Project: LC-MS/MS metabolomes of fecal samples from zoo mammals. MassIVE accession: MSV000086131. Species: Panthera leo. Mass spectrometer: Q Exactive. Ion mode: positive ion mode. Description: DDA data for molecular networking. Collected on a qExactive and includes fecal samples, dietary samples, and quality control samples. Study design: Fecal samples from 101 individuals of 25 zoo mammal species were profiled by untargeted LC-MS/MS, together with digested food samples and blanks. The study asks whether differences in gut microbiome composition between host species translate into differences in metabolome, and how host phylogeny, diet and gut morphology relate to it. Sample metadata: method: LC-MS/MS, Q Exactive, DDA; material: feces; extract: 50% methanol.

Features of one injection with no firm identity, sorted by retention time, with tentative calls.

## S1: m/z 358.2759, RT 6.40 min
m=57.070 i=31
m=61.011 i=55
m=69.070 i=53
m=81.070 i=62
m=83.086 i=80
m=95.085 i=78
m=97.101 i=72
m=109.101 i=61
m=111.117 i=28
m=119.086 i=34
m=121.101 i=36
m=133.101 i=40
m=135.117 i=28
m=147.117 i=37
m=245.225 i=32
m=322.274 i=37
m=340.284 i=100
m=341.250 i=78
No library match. No formula scored well. Mass differences fit NH3 to 341.250. Low-mass fragments fit 147.117 C11H15+, 133.101 C10H13+, 109.101 C8H13+, 97.101 C7H13+, 95.085 C7H11+, 83.086 C6H11+, 81.070 C6H9+, 69.070 C5H9+.

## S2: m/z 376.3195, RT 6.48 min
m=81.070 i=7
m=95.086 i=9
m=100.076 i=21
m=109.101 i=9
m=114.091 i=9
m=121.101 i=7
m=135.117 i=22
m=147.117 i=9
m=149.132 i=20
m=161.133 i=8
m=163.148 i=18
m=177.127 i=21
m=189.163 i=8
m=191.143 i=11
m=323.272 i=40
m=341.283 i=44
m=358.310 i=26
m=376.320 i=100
Tentatively CC(CCC(N)=O)C1CCC2C3CCC4CC(O)CCC4(C)C3CCC12C or a related isomer (C24H41NO2, [M+H]+). Likely class: Steroids and steroid derivatives. Confidence 0.52.
Possible structures for C24H41NO2 [M+H]+ (probability): CC(CCC(N)=O)C1CCC2C3CCC4CC(O)CCC4(C)C3CCC12C (0.36); CC(CCC(N)=O)C1CCC2C3C(O)CC4CCCCC4(C)C3CCC12C (0.13); something else (0.51)

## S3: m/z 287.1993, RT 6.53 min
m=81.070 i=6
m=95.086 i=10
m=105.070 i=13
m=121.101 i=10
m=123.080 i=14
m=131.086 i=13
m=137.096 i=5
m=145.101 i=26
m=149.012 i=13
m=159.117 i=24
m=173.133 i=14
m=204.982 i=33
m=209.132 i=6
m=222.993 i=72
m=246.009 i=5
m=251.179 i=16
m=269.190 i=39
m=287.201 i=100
Best ion formula, uncertain: C19H27O2+. Confidence 0.81.

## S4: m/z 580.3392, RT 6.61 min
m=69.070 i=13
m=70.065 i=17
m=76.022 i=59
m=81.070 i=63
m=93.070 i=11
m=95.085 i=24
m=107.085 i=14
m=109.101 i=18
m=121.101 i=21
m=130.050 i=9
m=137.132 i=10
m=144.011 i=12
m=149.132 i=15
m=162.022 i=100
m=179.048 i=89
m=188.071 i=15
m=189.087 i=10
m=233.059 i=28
Fragments: 162.022 C5H8NO3S+, 121.101 C9H13+, 109.101 C8H13+, 95.085 C7H11+, 81.070 C6H9+, 76.022 C2H6NS+. Best ion formula, uncertain: C30H50N3O6S+. Likely class: Carboxylic acids and derivatives. Confidence 0.89.

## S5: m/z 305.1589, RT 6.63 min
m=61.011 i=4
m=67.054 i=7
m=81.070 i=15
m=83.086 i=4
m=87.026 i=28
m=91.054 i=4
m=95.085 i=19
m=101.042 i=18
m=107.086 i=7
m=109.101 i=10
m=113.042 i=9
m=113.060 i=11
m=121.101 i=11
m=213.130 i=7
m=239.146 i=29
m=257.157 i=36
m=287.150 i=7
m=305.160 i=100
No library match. Tentative formulas, best first: C15H29O2S2+ (97% of fragment height). Assuming C15H29O2S2+: main product ions: 257.157 C14H25O2S+, 239.146 C14H23OS+. Mass differences fit H2O to 287.150, CH4S to 257.157.

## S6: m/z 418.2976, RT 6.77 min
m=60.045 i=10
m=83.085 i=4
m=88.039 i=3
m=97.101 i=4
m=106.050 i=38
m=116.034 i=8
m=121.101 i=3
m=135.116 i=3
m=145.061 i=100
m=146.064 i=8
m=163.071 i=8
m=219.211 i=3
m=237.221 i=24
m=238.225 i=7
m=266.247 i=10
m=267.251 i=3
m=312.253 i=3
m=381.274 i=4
Best ion formula, uncertain: C21H41N2O6+. The selected precursor is its M+1 isotope peak. Confidence 0.50.

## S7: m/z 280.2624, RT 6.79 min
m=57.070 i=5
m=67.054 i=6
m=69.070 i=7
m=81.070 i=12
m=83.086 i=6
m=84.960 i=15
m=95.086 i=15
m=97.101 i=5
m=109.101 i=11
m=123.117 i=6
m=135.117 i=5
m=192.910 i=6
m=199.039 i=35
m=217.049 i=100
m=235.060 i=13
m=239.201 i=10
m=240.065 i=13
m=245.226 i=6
Best ion formula, uncertain: C18H34NO+. Another ion of the same compound would help confirm this. Much of the strong signal is not assigned to this ion.

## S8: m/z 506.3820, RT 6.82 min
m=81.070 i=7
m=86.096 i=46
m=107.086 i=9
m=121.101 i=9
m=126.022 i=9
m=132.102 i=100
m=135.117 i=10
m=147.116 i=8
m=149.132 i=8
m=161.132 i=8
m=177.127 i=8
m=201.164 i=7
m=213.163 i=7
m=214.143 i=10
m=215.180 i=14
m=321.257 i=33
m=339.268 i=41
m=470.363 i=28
Fragment formulas: 470.363 C30H48NO3+, 132.102 C6H14NO2+, 86.096 C5H12N+. Likely leucinodeoxycholic acid, CC(C)CC(NC(=O)CCC(C)C1CCC2C3CCC4CC(O)CCC4(C)C3CC(O)C12C)C(=O)O or a close isomer (C30H51NO5, [M+H]+). Likely class: Steroids and steroid derivatives. Confidence 0.73.
Possible structures for C30H51NO5 [M+H]+ (probability): leucinodeoxycholic acid, CC(C)CC(NC(=O)CCC(C)C1CCC2C3CCC4CC(O)CCC4(C)C3CC(O)C12C)C(=O)O (0.73); Ile-DCA, CCC(C)C(NC(=O)CCC(C)C1CCC2C3CCC4CC(O)CCC4(C)C3CC(O)C12C)C(=O)O (0.03); something else (0.24)

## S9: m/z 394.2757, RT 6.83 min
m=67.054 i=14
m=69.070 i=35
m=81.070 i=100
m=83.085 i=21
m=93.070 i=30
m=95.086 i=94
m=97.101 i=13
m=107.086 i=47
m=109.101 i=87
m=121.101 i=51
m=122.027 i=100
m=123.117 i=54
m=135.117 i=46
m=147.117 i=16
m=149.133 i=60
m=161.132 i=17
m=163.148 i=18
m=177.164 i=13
Peaks explained: 149.133 C11H17+, 123.117 C9H15+, 122.027 C3H8NO2S+, 109.101 C8H13+, 95.086 C7H11+, 81.070 C6H9+. Tentatively S-geranylgeranyl-cysteine, CC(C)=CCCC(C)=CCCC(C)=CCCC(C)=CCSCC(N)C(=O)O (C23H39NO2S, [M+H]+). Likely class: Prenol lipids. Confidence 0.59.
Possible structures for C23H39NO2S [M+H]+ (probability): S-geranylgeranyl-cysteine, CC(C)=CCCC(C)=CCCC(C)=CCCC(C)=CCSCC(N)C(=O)O (0.59); CC(C)=CCCC(C)=CCC(C=C(C)CCC=C(C)C)SCC(N)C(=O)O (0.06); CC(C)=CCCC(C)=CCCC(C)=CCCC(C)=CCNC(CS)C(=O)O (0.05); CC(C)=CCCC(C)=CCCC(C)=CCCC(C)=CCOC(=O)C(N)CS (0.03); something else (0.27)

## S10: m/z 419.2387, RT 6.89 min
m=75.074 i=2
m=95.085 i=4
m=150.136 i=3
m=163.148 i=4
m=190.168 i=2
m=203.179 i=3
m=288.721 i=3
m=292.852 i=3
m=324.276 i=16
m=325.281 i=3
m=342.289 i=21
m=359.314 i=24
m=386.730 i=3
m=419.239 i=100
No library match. No formula scored well. Low-mass fragments fit 163.148 C12H19+, 95.085 C7H11+.

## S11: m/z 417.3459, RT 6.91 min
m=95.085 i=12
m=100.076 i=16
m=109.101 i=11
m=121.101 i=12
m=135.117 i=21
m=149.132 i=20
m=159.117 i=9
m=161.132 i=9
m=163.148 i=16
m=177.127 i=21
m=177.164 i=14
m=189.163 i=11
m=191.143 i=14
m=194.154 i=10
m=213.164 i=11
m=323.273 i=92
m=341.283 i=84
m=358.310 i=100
Assigned ions: 358.310 C24H40NO+, 341.283 C24H37O+, 323.273 C24H35+, 177.127 C12H17O+. Best ion formula, uncertain: C26H45N2O2+. Confidence 0.69.

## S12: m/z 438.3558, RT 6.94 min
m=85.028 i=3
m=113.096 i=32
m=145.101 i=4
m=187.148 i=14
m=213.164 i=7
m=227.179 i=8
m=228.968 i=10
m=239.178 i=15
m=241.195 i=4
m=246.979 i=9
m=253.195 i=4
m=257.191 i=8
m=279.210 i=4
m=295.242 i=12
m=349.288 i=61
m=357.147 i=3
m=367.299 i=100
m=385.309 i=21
Fragments: 385.309 C26H41O2+, 367.299 C26H39O+, 349.288 C26H37+, 227.179 C17H23+, 187.148 C14H19+, 113.096 C7H13O+. Tentatively CCC(=O)CCC(C)C1CCC2C3C(O)CC4CC(O)CCC4(C)C3CC(O)C12C or a related isomer (C26H44O4, [M+NH4]+). Likely class: Steroids and steroid derivatives. Confidence 0.51.
Possible structures for C26H44O4 [M+NH4]+ (probability): CCC(=O)CCC(C)C1CCC2C3C(O)CC4CC(O)CCC4(C)C3CC(O)C12C (0.40); CC(C=O)CC(C)C1CCC2C3C(O)C(C)C4CC(O)CCC4(C)C3CC(O)C12C (0.07); CC(=O)CCC(C)C1CCC2C3C(O)CC4(C)CC(O)CCC4(C)C3CC(O)C12C (0.04); CCC(=O)CCC(C)C1CCC2C3CC(O)C4CC(O)CCC4(C)C3CC(O)C12C (0.04); something else (0.45)

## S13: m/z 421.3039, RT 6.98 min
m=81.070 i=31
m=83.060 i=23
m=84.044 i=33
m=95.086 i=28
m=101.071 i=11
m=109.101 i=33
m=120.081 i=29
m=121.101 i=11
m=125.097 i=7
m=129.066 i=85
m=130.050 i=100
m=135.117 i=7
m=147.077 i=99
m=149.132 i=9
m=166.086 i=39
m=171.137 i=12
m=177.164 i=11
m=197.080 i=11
Peaks explained: 166.086 C9H12NO2+, 147.077 C5H11N2O3+, 130.050 C5H8NO3+, 129.066 C5H9N2O2+, 109.101 C8H13+, 84.044 C4H6NO+. C24H41N2O4+; most likely C24H40N2O4 as [M+H]+. No structure assigned. Likely class: Carboxylic acids and derivatives. Confidence 0.76.

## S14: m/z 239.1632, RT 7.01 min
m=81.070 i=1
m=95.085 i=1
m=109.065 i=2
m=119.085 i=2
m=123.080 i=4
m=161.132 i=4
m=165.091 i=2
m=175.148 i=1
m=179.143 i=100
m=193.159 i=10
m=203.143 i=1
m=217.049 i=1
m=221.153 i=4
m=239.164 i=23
Tentatively 3,4-Dimethyl-5-pentyl-2-furanpropanoic acid, CCCCCc1oc(CCC(=O)O)c(C)c1C or a related isomer (C14H22O3, [M+H]+). Confidence 0.56.
Possible structures for C14H22O3 [M+H]+ (probability): 3,4-Dimethyl-5-pentyl-2-furanpropanoic acid, CCCCCc1oc(CCC(=O)O)c(C)c1C (0.43); something else (0.57)

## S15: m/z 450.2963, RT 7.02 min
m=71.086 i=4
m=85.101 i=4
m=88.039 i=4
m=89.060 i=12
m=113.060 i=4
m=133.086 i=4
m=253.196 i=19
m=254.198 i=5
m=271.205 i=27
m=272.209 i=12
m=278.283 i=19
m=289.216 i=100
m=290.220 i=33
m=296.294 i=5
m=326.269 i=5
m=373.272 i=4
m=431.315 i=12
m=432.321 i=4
Best ion formula, uncertain: C22H45NO6P+. This scan alone may not settle the call. Confidence 0.82.
